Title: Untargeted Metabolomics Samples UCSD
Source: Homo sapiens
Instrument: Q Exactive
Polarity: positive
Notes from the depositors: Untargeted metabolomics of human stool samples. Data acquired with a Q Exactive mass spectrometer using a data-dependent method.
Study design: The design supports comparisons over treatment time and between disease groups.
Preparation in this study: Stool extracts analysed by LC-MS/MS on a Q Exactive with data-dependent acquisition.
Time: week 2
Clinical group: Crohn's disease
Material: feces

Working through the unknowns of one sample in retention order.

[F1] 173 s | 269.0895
54.9452:12 55.9987:12 80.9429:11 83.8789:15 84.0445:26[C4H6NO+ (C9H8NNaO2 lost)] 84.0808:14[C5H10N+ (C8H4NNaO3 lost)] 85.8696:18 89.0597:19 91.8900:15 91.8924:15 95.0854:24[C7H11+ (C6H3N2NaO3 lost)] 121.1015:19[C9H13+ (C4HN2NaO3 lost)] 123.0805:19[C8H11O+ (C5H3N2NaO2 lost)] 124.1383:14 128.1076:13 130.0501:83[C5H8NO3+ (C8H6NNa lost)] 134.0966:19[C9H12N+ (C4H2NNaO3 lost)] 181.0736:35[C10H10N2Na+ (C3H4O3 lost)] 181.0839:19 183.9444:13 191.0817:223[C10H11N2O2+ (C3H3NaO lost)] 192.0856:15 194.9033:16 209.0925:17[C10H13N2O3+ (C3HNa lost)] 227.0791:26[C11H12N2NaO2+ (C2H2O lost)] 233.0923:33[C12H13N2O3+ (CHNa lost)] 251.1026:31 269.0894:999[C13H14N2NaO3+ precursor]
-> Ion formula probably C13H14N2NaO3+. Estimated probability 0.64.

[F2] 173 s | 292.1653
81.0057:55 81.9482:45 88.0394:66[C3H6NO2+] 99.0442:43[C5H7O2+ (C10H15N3O lost)] 102.8792:45 114.9460:50 127.1193:53 130.0652:347[C9H8N+ (C6H14N2O3 lost)] 130.8266:49 140.1207:49 159.0917:556[C10H11N2+ (C5H11NO3 lost)] 187.0863:117[C11H11N2O+ (C4H11NO2 lost)] 188.0708:817[C11H10NO2+ (C4H12N2O lost)] 189.0740:76 201.1025:999[C12H13N2O+ (C3H9NO2 lost)] 202.1060:162 205.0970:366[C11H13N2O2+ (C4H9NO lost)] 229.0970:471[C13H13N2O2+ (C2H9NO lost)] 235.2318:48 247.1075:589[C13H15N2O3+ (C2H7N lost)] 248.1111:118 254.1790:51 279.9938:46
-> C15H22N3O3+; most likely C15H18N2O3 as [M+NH4]+. No structure assigned. Estimated probability 0.86.
Structure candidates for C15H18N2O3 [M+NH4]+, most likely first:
13% 3-(1H-indol-3-yl)-2-(2-methylpropanamido)propanoic acid, CC(C)C(=O)NC(Cc1c[nH]c2ccccc12)C(=O)O
7% ethyl (2S)-2-acetamido-3-(1H-indol-3-yl)propanoate, CCOC(=O)C(Cc1c[nH]c2ccccc12)NC(C)=O
6% C4:0 N-Acyl Tryptophan, CCCC(=O)NC(Cc1c[nH]c2ccccc12)C(=O)O (in silico)
74% none of these

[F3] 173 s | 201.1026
69.0701:20 81.0700:24 84.9598:33 86.0963:21 95.0855:37 107.0857:48[C8H11+ (C4H2N2O lost)] 109.0648:30 115.9796:121 116.9747:36 121.1013:51 123.0807:32 123.1171:24 125.0962:26 128.9507:44 131.9744:216 132.0810:141[C9H10N+ (C3H3NO lost)] 132.9696:56 137.0962:37 149.0964:66 149.9850:44 155.9747:34 158.0838:27 159.0917:999[C10H11N2+ (C2H2O lost)] 159.9689:116 160.0757:50[C10H10NO+ (C2H3N lost)] 160.0949:85 160.9645:38 167.1068:162 172.0757:22 177.9570:29 177.9797:68 184.0762:36 201.1024:159[C12H13N2O+ precursor]
-> Ion formula probably C12H13N2O+. Estimated probability 0.76.
Structure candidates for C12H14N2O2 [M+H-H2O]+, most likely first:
30% N-Acetylserotonin, CC(=O)NCCc1c[nH]c2ccc(O)cc12
70% none of these

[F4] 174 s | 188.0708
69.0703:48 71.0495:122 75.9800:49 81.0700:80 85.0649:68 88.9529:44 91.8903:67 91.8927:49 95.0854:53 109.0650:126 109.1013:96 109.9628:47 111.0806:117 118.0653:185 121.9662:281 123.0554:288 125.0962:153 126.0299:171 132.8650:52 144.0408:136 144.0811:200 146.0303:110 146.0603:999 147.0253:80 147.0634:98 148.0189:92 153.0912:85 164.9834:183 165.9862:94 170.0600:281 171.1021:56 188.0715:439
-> Composition C11H10NO2+; not identified further.

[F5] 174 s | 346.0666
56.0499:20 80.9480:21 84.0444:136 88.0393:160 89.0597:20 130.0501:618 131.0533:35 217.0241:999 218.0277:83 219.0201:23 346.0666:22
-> Precursor loses C5H7NO3 to 217.0241. Formula candidates: C11H18NNaO8P+ 0.57. Top candidate: [M+Na]+ of C11H18NO8P. If C11H18NNaO8P+: assigned ions: 217.0241 C6H11NaO5P+, 130.0501 C5H8NO3+, 88.0393 C3H6NO2+, 84.0444 C4H6NO+. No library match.

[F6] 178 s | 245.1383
67.0546:130[C5H7+ (C7H14O5 lost)] 79.0543:125[C6H7+ (C6H14O5 lost)] 81.0700:198[C6H9+ (C6H12O5 lost)] 93.0698:117[C7H9+ (C5H12O5 lost)] 97.0649:117[C6H9O+ (C6H12O4 lost)] 101.0234:78[C4H5O3+ (C8H16O2 lost)] 107.0492:203[C7H7O+ (C5H14O4 lost)] 107.0856:98[C8H11+ (C4H10O5 lost)] 109.0649:268[C7H9O+ (C5H12O4 lost)] 113.0599:77[C6H9O2+ (C6H12O3 lost)] 119.0857:130[C9H11+ (C3H10O5 lost)] 121.1013:572[C9H13+ (C3H8O5 lost)] 130.0654:197 131.0858:350[C10H11+ (C2H10O5 lost)] 135.1170:247[C10H15+ (C2H6O5 lost)] 145.1014:620[C11H13+ (CH8O5 lost)] 146.0603:92 146.1048:100 147.1171:75[C11H15+ (CH6O5 lost)] 149.0961:197[C10H13O+ (C2H8O4 lost)] 155.0855:76[C12H11+ (H10O5 lost)] 159.0917:545 163.1118:797[C11H15O+ (CH6O4 lost)] 164.1151:75 169.0860:234[C9H13O3+ (C3H8O2 lost)] 173.0963:317[C12H13O+ (H8O4 lost)] 181.1224:380[C11H17O2+ (CH2O2 + H2O lost)] 188.0709:561 191.1069:999[C12H15O2+ (3 H2O lost)] 192.1103:138 193.1226:107 201.1025:429 205.0972:129 209.1174:594[C12H17O3+ (2 H2O lost)] 210.1210:67 227.1278:312[C12H19O4+ (H2O lost)]
-> C12H21O5+; most likely C12H20O5 as [M+H]+. No structure assigned. Estimated probability 0.88.

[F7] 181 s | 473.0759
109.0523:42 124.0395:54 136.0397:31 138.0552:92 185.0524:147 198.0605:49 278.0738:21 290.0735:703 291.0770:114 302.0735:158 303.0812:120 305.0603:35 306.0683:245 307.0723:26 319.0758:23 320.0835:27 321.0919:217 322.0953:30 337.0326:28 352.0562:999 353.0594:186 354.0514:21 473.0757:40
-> Small ions: 138.0552 C7H8NO2+, 124.0395 C6H6NO2+. Formula: undetermined. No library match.

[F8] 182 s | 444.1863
58.0417:48 73.0286:172[C3H5O2+] 73.0650:27 80.0546:131 87.0441:119[C4H7O2+] 89.0597:999[C4H9O2+] 90.0630:32 102.0676:117 124.0809:66 131.0705:28 133.0861:500[C6H13O3+] 134.0895:22 137.0600:37 146.0938:27 155.0991:63 177.1123:165[C8H17O4+] 199.1256:74 221.1384:56[C10H21O5+] 233.1172:63[C14H17O3+] 251.1277:26 299.1387:23
-> Ion formula probably C20H30NO10+. The call may need more than this one scan. Estimated probability 0.73.
